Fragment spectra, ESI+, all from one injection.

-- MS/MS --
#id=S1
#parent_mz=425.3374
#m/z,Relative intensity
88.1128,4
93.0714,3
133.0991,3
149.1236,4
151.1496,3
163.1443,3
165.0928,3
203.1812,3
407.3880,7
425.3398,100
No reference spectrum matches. Formula: undetermined. Low-mass fragments fit 88.1128 C5H14N+. Elutes at 5.1 min.

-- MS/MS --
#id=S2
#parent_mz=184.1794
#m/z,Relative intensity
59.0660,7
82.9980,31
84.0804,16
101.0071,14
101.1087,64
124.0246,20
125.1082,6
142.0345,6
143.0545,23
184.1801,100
Tentative composition C10H22N3+. Another ion of the same compound would help confirm this. Elutes at 5.2 min.

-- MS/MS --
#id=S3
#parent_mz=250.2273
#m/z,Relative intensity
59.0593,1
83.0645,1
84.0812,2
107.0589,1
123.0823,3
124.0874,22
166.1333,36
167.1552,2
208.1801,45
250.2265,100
Ion C15H28N3+, likely [M+H]+ of C15H27N3; structure open. Elutes at 5.1 min.
Assigned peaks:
  84.0812 C5H10N+
  124.0874 C6H10N3+
  166.1333 C9H16N3+ (C6H12 lost)
  167.1552 C10H19N2+ (C5H9N lost)
  208.1801 C12H22N3+ (C3H6 lost)
  250.2265 C15H28N3+ precursor

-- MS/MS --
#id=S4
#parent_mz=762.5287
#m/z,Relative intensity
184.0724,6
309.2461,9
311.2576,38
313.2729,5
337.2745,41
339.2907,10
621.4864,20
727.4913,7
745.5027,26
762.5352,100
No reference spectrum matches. Formula: undetermined. Mass differences fit NH3 to 745.5027, H2O + NH3 to 727.4913. Elutes at 4.6 min.

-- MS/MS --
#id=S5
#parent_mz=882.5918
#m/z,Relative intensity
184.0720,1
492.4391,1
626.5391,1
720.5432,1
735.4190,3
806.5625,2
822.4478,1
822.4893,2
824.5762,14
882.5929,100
Tentative composition C46H85NNaO13+. Another ion of the same compound would help confirm this. Elutes at 5.3 min.

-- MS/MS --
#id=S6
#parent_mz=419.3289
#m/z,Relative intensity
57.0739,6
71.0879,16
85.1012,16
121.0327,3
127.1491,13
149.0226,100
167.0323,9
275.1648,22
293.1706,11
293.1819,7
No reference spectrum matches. Ranked ion formulas (unconfirmed): C23H48O4P+ (score 0.25, explains 38%). Low-mass fragments fit 127.1491 C9H19+, 85.1012 C6H13+. Elutes at 4.4 min.

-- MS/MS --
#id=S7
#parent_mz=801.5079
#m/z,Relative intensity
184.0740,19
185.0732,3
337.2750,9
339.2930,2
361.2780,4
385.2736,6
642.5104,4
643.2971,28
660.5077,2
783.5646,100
Tentative composition C46H74O9P+. Another ion of the same compound would help confirm this. Elutes at 4.7 min.

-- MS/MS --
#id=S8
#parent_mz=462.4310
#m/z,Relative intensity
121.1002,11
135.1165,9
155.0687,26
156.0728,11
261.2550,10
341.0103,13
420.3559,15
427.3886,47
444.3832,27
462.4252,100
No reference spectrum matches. Formula: undetermined. Low-mass fragments fit 135.1165 C10H15+. Elutes at 5.2 min.

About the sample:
Sample origin: Mus musculus
Study design: Untargeted lipidomics compares hepatic lipid profiles of wild type and knockout mice fed a high fat diet for 10 weeks. Each sample pooled liver tissue from three mice of the same group.
Sample: material: liver; medium: high fat diet for 10 weeks; method: QTOF positive mode; genotype: wild type
Project: Metabolomics Workbench ST000683 - GNPS - Untargeted Lipidomics for hepatic lipid profile wild type versus knockout
Repository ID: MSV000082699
